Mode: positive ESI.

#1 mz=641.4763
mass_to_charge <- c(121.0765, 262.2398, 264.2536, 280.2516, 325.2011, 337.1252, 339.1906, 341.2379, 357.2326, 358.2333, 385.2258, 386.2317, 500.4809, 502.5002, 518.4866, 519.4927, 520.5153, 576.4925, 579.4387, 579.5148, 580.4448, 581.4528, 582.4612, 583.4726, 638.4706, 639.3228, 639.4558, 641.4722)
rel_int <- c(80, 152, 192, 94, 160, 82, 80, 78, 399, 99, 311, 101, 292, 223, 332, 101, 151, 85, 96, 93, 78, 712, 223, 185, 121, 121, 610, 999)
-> Tentative composition C38H66NaO6+. Elutes at 608 s.

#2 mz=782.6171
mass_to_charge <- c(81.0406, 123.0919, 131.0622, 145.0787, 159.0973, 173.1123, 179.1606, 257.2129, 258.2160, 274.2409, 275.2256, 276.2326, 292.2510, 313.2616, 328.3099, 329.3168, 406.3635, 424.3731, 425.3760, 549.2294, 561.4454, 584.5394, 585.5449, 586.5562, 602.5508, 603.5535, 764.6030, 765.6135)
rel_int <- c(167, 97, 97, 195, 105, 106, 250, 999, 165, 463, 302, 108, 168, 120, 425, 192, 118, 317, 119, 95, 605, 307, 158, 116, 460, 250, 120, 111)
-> Neutral losses: H2O to 764.6030, C6H12O6 to 602.5508. Small ions: 123.0919 C7H11N2+. Elutes at 609 s.

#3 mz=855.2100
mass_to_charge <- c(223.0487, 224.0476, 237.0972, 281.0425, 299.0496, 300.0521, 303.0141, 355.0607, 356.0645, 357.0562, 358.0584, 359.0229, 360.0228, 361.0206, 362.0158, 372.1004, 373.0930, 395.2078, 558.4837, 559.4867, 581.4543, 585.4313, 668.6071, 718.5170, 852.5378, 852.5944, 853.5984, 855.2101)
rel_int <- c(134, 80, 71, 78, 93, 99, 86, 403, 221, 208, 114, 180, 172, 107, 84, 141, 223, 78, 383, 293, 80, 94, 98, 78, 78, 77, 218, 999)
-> Tentative composition C42H40NaO18+. A better scan would help confirm this. Elutes at 613 s.

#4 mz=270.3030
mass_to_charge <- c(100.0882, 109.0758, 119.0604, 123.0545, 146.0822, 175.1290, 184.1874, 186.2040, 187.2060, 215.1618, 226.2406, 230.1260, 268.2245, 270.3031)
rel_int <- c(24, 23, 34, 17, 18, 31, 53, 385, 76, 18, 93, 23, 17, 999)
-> No confident match or formula. Elutes at 673 s.

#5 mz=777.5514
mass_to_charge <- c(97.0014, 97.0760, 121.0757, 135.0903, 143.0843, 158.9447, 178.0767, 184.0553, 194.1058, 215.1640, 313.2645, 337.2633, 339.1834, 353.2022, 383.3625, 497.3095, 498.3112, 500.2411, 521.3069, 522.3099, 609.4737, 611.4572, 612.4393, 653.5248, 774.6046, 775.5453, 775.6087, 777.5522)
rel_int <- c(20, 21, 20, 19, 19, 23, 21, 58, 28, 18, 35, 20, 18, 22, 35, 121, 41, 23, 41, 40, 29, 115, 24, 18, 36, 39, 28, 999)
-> Small ions: 121.0757 C7H9N2+, 97.0760 C5H9N2+. Elutes at 624 s.

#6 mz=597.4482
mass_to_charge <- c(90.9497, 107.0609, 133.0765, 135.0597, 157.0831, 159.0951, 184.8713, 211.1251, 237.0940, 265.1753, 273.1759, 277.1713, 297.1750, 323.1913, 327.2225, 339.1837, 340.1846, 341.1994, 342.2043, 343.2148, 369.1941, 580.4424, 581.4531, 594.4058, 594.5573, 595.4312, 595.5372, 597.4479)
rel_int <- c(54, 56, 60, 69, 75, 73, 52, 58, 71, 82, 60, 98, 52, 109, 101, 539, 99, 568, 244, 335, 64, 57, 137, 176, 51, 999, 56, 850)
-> Small ions: 133.0765 C8H9N2+, 107.0609 C6H7N2+. Elutes at 585 s.

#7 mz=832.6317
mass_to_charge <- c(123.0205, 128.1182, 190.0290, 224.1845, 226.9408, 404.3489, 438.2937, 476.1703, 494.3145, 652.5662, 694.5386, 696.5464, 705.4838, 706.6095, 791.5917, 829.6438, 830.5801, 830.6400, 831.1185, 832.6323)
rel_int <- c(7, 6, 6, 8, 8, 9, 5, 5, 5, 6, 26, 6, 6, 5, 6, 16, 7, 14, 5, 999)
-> Neutral losses: C6H12O6 to 652.5662. Small ions: 128.1182 C6H14N3+. Elutes at 646 s.

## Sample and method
Species: Sarcophyton glaucum
Mass spectrometer: maXis
Study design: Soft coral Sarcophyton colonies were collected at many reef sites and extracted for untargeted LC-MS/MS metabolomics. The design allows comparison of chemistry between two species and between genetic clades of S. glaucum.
Sample metadata: extract: dichloromethane-methanol (1:1); material: soft coral tissue, dried; method: C18 reverse phase, ESI positive, maXis; latitude and longitude as deposited: 7.18 N, 134.36 E; genotype: clade F
Project: Sarcophyton coral samples from Palau
